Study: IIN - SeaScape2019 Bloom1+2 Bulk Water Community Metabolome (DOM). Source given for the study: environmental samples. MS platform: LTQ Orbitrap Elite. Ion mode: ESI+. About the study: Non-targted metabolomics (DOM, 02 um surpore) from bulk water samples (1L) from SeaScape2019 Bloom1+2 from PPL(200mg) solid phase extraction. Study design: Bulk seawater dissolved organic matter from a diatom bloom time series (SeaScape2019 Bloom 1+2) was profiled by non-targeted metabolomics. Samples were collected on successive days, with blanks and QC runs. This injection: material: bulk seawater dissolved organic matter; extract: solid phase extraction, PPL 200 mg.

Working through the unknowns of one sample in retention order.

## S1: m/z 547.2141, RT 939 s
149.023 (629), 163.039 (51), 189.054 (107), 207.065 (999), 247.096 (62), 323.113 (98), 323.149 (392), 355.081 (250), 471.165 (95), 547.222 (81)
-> Tentative composition C28H35O11+.
Peak formulas, by exact mass: m/z 547.222 precursor; m/z 471.165 C25H27O9+ (C3H8O2 lost); m/z 355.081 C19H15O7+; m/z 323.149 C17H23O6+; m/z 323.113 C16H19O7+; m/z 247.096 C14H15O4+; m/z 207.065 C11H11O4+; m/z 189.054 C11H9O3+; m/z 163.039 C9H7O3+; m/z 149.023 C8H5O3+

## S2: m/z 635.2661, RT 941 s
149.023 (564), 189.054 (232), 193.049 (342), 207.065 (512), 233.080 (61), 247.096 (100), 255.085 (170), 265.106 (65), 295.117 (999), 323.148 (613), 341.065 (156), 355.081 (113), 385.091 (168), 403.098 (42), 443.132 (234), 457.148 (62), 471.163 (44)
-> Candidate ion formulas, none certain: C32H43O13+, score 0.78. If right, neutral C32H42O13, [M+H]+. Under C32H43O13+: fragment formulas: 471.163 C25H27O9+, 457.148 C24H25O9+, 443.132 C23H23O9+, 385.091 C20H17O8+, 355.081 C19H15O7+, 341.065 C18H13O7+, 323.148 C17H23O6+, 295.117 C15H19O6+, 265.106 C14H17O5+, 255.085 C12H15O6+, 247.096 C14H15O4+, 233.080 C13H13O4+, 207.065 C11H11O4+, 193.049 C10H9O4+, 189.054 C11H9O3+, 149.023 C8H5O3+.

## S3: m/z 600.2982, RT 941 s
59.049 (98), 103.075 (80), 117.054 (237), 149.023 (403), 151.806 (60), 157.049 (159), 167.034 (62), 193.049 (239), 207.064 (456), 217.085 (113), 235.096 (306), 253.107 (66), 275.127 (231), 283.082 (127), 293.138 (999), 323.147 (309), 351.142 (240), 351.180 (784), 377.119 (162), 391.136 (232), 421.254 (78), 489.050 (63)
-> Tentative composition C29H46NO12+.
Peak formulas, by exact mass: m/z 351.180 C19H27O6+; m/z 351.142 C18H23O7+; m/z 323.147 C17H23O6+; m/z 293.138 C16H21O5+; m/z 283.082 C16H13NO4+•; m/z 275.127 C16H19O4+; m/z 253.107 C13H17O5+; m/z 235.096 C13H15O4+; m/z 217.085 C13H13O3+; m/z 207.064 C11H11O4+; m/z 193.049 C10H9O4+; m/z 167.034 C8H7O4+; m/z 157.049 C7H9O4+; m/z 149.023 C8H5O3+; m/z 117.054 C5H9O3+; m/z 103.075 C5H11O2+; m/z 59.049 C3H7O+

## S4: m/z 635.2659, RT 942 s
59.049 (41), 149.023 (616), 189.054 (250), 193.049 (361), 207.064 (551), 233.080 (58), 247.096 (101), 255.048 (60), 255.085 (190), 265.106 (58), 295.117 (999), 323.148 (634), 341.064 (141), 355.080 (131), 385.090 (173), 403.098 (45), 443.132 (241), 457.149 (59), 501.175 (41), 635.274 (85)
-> Tentative composition C32H43O13+. This ion alone may not settle the call.
Peak formulas, by exact mass: m/z 635.274 precursor; m/z 501.175 C26H29O10+; m/z 457.149 C24H25O9+; m/z 443.132 C23H23O9+; m/z 385.090 C20H17O8+; m/z 355.080 C19H15O7+; m/z 341.064 C18H13O7+; m/z 323.148 C17H23O6+; m/z 295.117 C15H19O6+; m/z 265.106 C14H17O5+; m/z 255.085 C12H15O6+; m/z 255.048 C11H11O7+; m/z 247.096 C14H15O4+; m/z 233.080 C13H13O4+; m/z 207.064 C11H11O4+; m/z 193.049 C10H9O4+; m/z 189.054 C11H9O3+; m/z 149.023 C8H5O3+; m/z 59.049 C3H7O+

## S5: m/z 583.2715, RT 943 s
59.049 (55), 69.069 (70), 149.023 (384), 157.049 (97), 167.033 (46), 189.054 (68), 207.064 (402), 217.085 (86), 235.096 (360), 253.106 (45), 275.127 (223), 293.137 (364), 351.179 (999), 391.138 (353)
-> Ion C29H43O12+, likely [M+H]+ of C29H42O12; structure open. This ion alone may not settle the call.
Peak formulas, by exact mass: m/z 391.138 C20H23O8+; m/z 351.179 C19H27O6+; m/z 293.137 C16H21O5+; m/z 275.127 C16H19O4+; m/z 253.106 C13H17O5+; m/z 235.096 C13H15O4+; m/z 217.085 C13H13O3+; m/z 207.064 C11H11O4+; m/z 189.054 C11H9O3+; m/z 167.033 C8H7O4+; m/z 157.049 C7H9O4+; m/z 149.023 C8H5O3+; m/z 69.069 C5H9+; m/z 59.049 C3H7O+

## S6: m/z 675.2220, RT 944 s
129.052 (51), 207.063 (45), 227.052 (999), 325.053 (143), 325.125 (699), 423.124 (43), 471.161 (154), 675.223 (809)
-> Ion C31H40NaO15+, likely [M+Na]+ of C31H40O15; structure open.
Peak formulas, by exact mass: m/z 675.223 precursor; m/z 471.161 C23H28NaO9+; m/z 423.124 C18H24NaO10+; m/z 325.125 C14H22NaO7+; m/z 325.053 C12H14NaO9+; m/z 227.052 C8H12NaO6+; m/z 129.052 C4H10NaO3+

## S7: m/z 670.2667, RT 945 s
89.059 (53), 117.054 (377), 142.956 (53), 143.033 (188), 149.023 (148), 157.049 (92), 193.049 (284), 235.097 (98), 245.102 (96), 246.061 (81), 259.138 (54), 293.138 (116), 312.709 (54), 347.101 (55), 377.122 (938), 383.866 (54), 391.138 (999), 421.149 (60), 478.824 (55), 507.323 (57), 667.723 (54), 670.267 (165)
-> Ion C31H44NO15+, likely [M+NH4]+ of C31H40O15; structure open.
Peak formulas, by exact mass: m/z 670.267 precursor; m/z 421.149 C21H25O9+; m/z 391.138 C20H23O8+; m/z 377.122 C19H21O8+; m/z 293.138 C16H21O5+; m/z 246.061 C9H12NO7+; m/z 193.049 C10H9O4+; m/z 157.049 C7H9O4+; m/z 149.023 C8H5O3+; m/z 143.033 C6H7O4+; m/z 117.054 C5H9O3+; m/z 89.059 C4H9O2+

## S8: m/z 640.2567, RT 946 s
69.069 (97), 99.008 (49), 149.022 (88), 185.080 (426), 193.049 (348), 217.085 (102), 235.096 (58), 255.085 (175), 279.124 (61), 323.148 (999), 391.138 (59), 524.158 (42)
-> Ion C30H42NO14+, likely [M+NH4]+ of C30H38O14; structure open.
Peak formulas, by exact mass: m/z 391.138 C20H23O8+; m/z 323.148 C17H23O6+; m/z 255.085 C12H15O6+; m/z 235.096 C13H15O4+; m/z 217.085 C13H13O3+; m/z 193.049 C10H9O4+; m/z 185.080 C9H13O4+; m/z 149.022 C8H5O3+; m/z 99.008 C4H3O3+; m/z 69.069 C5H9+
